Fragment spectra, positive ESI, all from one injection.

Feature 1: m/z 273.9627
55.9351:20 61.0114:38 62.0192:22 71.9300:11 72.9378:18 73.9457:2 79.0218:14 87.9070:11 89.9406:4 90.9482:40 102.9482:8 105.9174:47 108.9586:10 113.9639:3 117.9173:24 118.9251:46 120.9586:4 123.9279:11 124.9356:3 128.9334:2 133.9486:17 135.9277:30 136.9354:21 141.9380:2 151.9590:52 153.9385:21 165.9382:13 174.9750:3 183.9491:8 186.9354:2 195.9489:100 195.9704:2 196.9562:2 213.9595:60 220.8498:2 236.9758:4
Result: Reads as inorganic or metal-containing ion. Retention 44 s.

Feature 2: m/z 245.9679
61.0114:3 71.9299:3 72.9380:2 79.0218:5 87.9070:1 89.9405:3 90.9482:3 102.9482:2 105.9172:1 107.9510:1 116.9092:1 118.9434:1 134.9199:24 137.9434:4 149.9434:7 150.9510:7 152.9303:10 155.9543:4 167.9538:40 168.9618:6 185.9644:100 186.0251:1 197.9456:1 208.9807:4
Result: Reads as inorganic or metal-containing ion. Retention 45 s.

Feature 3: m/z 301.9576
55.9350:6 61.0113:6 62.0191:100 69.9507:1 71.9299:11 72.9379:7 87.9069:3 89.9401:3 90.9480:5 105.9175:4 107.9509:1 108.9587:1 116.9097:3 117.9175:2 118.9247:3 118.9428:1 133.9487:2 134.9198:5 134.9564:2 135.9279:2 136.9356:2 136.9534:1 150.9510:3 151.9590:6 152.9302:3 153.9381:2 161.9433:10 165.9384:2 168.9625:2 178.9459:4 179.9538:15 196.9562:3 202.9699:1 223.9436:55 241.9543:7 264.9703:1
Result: Reads as inorganic or metal-containing ion. Retention 46 s.

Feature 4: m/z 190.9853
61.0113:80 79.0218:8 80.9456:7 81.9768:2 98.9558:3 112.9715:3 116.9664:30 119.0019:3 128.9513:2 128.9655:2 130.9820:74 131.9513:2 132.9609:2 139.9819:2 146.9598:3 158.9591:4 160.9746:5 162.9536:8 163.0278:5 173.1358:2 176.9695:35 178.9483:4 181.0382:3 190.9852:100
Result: Reads as inorganic or metal-containing ion. Retention 47 s.

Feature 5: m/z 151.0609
55.9349:2 61.0113:57[C2H5S+] 62.0192:2 70.9585:3 71.9298:2 72.9377:14 73.0474:69 79.0216:3 87.9069:3 90.9482:7 91.0578:97[C4H11S+] 95.0857:2 102.9303:4 105.9174:5 106.0656:3 109.0149:3 114.0737:4 117.9168:3 120.9407:17 128.0196:2 134.9420:1 135.9277:10 136.0372:3 138.9512:17 151.0608:100[C6H15S2+ (precursor)]
Result: Ion formula probably C6H15S2+. Retention 47 s.
Ranked candidates for C6H15S2 [M]+: CCC[S+](C)CCS (in silico), p=17%; not listed, p=83%

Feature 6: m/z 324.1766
60.0451:2 68.0501:5[C4H6N+] 72.0451:1 74.0971:1 74.9045:1 84.0451:7[C4H6NO+] 85.0289:1 97.0285:1 98.0607:1 102.0554:14[C4H8NO2+] 109.0762:2 110.0603:4 115.0393:8[C5H7O3+] 126.0551:3 127.0378:1 128.0708:3 144.0656:17[C6H10NO3+] 145.0974:10[C6H13N2O2+] 146.0811:3 162.0762:27[C6H12NO4+] 163.1078:100[C6H15N2O3+] 173.0926:2 187.1083:5[C8H15N2O3+] 205.1191:6[C8H17N2O4+] 228.9285:2 230.9084:1 245.9315:1 246.9393:3 263.9417:2
Result: Ion C12H26N3O7+, likely [M+H]+ of C12H25N3O7; structure open. Class: Organooxygen compounds. Retention 47 s.
Ranked candidates for C12H25N3O7 [M+H]+: 4-O-(6-Amino-6-deoxy-glucopyranosyl)-2-deoxy-streptamine, NCC1OC(OC2C(N)CC(N)C(O)C2O)C(O)C(O)C1O, p=27%; Paromamine, NC1CC(N)C(OC2OC(CO)C(O)C(O)C2N)C(O)C1O, p=21%; Tobramycin, fragment AB or degraded, NC1CC(N)C(OC2OC(CO)C(O)C(N)C2O)C(O)C1O, p=10%; not listed, p=42%

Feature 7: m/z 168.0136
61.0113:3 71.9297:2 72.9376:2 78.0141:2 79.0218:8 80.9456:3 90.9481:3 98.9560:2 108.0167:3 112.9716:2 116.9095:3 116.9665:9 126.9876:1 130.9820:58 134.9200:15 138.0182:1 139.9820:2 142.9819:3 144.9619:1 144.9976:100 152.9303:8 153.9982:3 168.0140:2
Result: Reads as inorganic or metal-containing ion. This scan alone may not settle the call. Retention 47 s.

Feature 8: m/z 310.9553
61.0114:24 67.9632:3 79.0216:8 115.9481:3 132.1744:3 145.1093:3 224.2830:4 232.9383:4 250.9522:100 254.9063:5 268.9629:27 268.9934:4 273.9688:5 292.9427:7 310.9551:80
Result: Reads as inorganic or metal-containing ion. Retention 49 s.

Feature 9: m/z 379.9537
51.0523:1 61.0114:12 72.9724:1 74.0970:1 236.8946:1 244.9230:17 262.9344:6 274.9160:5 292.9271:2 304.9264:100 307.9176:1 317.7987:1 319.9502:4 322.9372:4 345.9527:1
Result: Reads as inorganic or metal-containing ion. Retention 49 s.

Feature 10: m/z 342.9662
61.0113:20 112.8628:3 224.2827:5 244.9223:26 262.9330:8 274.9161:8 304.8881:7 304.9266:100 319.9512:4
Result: Reads as inorganic or metal-containing ion. Retention 49 s.

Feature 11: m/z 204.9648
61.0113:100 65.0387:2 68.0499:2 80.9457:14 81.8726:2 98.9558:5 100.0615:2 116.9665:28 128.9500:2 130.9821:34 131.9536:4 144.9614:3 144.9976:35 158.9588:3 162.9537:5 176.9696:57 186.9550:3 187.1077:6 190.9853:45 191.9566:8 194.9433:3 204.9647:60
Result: Reads as inorganic or metal-containing ion. Retention 51 s.

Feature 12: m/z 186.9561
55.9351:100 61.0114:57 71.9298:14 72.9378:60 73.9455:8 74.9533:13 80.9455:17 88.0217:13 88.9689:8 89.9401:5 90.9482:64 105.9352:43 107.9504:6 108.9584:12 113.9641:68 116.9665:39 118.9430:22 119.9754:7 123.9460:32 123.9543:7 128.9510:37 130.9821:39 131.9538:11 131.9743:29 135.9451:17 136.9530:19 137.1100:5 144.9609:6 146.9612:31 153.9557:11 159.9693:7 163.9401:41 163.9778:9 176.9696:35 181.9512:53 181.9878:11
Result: Reads as inorganic or metal-containing ion. Retention 53 s.

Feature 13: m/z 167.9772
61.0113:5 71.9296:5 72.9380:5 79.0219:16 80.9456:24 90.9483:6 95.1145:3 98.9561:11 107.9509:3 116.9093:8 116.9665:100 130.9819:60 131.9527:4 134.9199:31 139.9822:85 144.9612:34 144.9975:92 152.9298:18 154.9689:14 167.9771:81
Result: Reads as inorganic or metal-containing ion. Retention 55 s.

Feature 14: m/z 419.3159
57.0707:42[C4H9+] 71.0862:100[C5H11+] 85.0967:6 85.1018:45[C6H13+] 149.0230:78[C8H5O3+] 313.7459:7
Result: Ion C26H43O4+, likely [M+H]+ of C26H42O4; structure open. Retention 55 s.
Ranked candidates for C26H42O4 [M+H]+: Diisononyl phthalate, CC(C)CCCCCCOC(=O)c1ccccc1C(=O)OCCCCCCC(C)C, p=30%; Bis(3,5,5-trimethylhexyl) phthalate, CC(CCOC(=O)c1ccccc1C(=O)OCCC(C)CC(C)(C)C)CC(C)(C)C, p=5%; bis(2,4-dimethylheptyl) benzene-1,2-dicarboxylate, CCCC(C)CC(C)COC(=O)c1ccccc1C(=O)OCC(C)CC(C)CCC, p=3%; not listed, p=62%

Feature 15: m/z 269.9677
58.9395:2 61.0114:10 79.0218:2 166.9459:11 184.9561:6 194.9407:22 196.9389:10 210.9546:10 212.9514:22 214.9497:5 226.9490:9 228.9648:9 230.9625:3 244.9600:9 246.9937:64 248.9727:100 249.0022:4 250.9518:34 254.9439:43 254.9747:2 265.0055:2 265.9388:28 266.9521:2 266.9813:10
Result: Reads as inorganic or metal-containing ion. Retention 56 s.

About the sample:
MS platform: Q Exactive HF
Preparation in this study: Natural product mixture at 5 ug/mL; Q Exactive HF; acquisition modes DDA, DIA (SWATH-like) and AIF.
Method: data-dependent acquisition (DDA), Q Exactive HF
Run type: standard
Dose: 5 ug/mL
Material: mixture of natural product standards
Dataset: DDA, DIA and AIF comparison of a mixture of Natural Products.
